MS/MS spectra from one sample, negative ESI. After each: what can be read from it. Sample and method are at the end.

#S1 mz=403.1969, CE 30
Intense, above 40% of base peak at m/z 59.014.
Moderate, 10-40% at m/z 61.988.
Tentative composition C19H31O9-. A better scan would help confirm this. Confidence 0.79. The spectrum may be mixed. Observed at 1714 s.
Annotated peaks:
  59.014 = C2H3O2-

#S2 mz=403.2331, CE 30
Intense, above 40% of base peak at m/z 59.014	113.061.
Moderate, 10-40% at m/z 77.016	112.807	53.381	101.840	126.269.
Ion formula C20H35O8-; adduct and structure open. Much of the strong signal is not assigned to this ion. The spectrum may be mixed. Observed at 1713 s.

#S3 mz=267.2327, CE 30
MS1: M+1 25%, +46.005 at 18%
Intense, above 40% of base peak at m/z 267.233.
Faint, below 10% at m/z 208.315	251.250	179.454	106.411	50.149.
Ion formula C17H31O2-; adduct and structure open. A better scan would help confirm this. Observed at 1715 s.

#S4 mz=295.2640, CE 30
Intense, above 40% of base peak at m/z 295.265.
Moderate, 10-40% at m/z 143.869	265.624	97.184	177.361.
Ion formula C19H35O2-; adduct and structure open. A better scan would help confirm this. The spectrum may be mixed. Observed at 1714 s.

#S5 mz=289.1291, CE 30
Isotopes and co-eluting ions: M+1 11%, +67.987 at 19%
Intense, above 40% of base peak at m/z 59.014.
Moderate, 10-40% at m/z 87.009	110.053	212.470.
Tentative composition C13H21O7-. Confidence 0.72. Observed at 1713 s.
Annotated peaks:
  59.014 = C2H3O2-
  87.009 = C3H3O3-

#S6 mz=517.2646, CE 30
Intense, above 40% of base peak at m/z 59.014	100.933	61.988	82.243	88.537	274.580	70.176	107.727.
Tentative composition C25H41O11-. This ion alone may not settle the call. Much of the strong signal is not assigned to this ion. The spectrum may be mixed. Observed at 1712 s.

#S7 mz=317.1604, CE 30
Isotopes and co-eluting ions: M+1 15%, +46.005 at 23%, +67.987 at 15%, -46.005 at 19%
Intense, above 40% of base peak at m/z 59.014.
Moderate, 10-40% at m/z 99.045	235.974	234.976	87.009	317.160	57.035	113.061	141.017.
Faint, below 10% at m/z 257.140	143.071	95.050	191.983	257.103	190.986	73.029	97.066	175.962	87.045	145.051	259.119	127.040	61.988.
Tentative composition C15H25O7-. Confidence 0.84. Observed at 1714 s.
Annotated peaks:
  57.035 = C3H5O-
  59.014 = C2H3O2-
  73.029 = C3H5O2-
  87.009 = C3H3O3-
  95.050 = C6H7O-
  97.066 = C6H9O-
  99.045 = C5H7O2-
  113.061 = C6H9O2-
  143.071 = C7H11O3-
  257.103 = C12H17O6-
  257.140 = C13H21O5-
  317.160 = C15H25O7- precursor

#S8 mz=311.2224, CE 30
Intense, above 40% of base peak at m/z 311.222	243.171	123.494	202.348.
Tentative composition C18H31O4-. A better scan would help confirm this. The spectrum may be mixed. Observed at 1714 s.

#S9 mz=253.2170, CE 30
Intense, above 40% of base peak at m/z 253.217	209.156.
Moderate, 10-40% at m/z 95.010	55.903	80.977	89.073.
Likely formula C16H30O2 ([M-H]-, ion C16H29O2-). The spectrum may be mixed. Observed at 1713 s.

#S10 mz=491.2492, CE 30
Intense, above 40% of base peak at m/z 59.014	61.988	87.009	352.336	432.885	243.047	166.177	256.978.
Tentative composition C23H39O11-. This ion alone may not settle the call. Much of the strong signal is not assigned to this ion. The spectrum may be mixed. Observed at 1713 s.

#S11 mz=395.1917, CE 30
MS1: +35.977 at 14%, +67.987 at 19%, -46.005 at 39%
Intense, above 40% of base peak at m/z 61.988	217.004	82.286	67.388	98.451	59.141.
Tentative composition C17H31O10-. This ion alone may not settle the call. Much of the strong signal is not assigned to this ion. Observed at 1714 s.

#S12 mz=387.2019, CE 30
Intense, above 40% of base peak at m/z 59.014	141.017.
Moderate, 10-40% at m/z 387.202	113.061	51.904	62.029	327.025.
Tentative composition C19H31O8-. A better scan would help confirm this. Confidence 0.86. The spectrum may be mixed. Observed at 1713 s.
Annotated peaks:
  59.014 = C2H3O2-
  113.061 = C6H9O2-
  387.202 = C19H31O8- precursor

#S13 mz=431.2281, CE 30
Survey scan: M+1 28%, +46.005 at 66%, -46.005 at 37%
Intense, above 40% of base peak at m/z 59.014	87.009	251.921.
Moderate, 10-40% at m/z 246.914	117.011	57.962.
Ion formula C21H35O9-; adduct and structure open. A better scan would help confirm this. Confidence 0.94. Observed at 1714 s.
Annotated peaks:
  59.014 = C2H3O2-
  87.009 = C3H3O3-

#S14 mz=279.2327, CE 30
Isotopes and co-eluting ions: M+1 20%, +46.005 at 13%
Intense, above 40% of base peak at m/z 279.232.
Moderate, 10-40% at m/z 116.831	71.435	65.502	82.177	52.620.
Ion formula C18H31O2-; adduct and structure open. A better scan would help confirm this. Observed at 1712 s.

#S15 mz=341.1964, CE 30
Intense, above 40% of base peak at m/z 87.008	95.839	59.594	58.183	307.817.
Ion formula C18H29O6-; adduct and structure open. A better scan would help confirm this. Much of the strong signal is not assigned to this ion. The spectrum may be mixed. Observed at 1712 s.

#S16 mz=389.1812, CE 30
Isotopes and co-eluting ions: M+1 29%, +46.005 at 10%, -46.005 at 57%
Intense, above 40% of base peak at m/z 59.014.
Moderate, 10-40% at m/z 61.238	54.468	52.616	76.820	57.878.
Ion formula C18H29O9-; adduct and structure open. A better scan would help confirm this. Confidence 0.96. Observed at 1713 s.
Annotated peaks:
  59.014 = C2H3O2-

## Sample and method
Instrument: Thermo Orbitrap ID-X Tribrid
Method: negative mode lipidomics, C18
Run type: pooled QC
Run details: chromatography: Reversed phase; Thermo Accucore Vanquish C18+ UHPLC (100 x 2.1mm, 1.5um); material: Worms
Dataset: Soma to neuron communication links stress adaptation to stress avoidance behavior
